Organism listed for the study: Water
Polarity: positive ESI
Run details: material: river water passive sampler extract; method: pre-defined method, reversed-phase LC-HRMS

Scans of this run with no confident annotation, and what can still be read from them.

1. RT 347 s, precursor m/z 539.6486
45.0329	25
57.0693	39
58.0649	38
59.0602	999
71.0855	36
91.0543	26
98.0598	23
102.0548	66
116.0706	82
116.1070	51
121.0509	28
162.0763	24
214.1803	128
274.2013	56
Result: Fragments with one fitting formula: 116.1070 C6H14NO+, 116.0706 C5H10NO2+, 102.0548 C4H8NO2+, 59.0602 C2H7N2+. No confident formula. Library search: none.

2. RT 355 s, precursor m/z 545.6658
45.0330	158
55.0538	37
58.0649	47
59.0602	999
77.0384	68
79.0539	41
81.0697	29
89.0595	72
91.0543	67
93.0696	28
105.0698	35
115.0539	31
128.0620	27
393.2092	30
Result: Fragments with one fitting formula: 91.0543 C7H7+, 89.0595 C4H9O2+, 77.0384 C6H5+, 59.0602 C2H7N2+. No confident formula. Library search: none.

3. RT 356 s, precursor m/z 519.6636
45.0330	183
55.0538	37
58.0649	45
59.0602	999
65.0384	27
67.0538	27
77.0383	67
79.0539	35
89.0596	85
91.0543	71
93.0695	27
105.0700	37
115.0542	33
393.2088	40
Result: Fragments with one fitting formula: 91.0543 C7H7+, 89.0596 C4H9O2+, 77.0383 C6H5+, 59.0602 C2H7N2+. No confident formula. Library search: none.
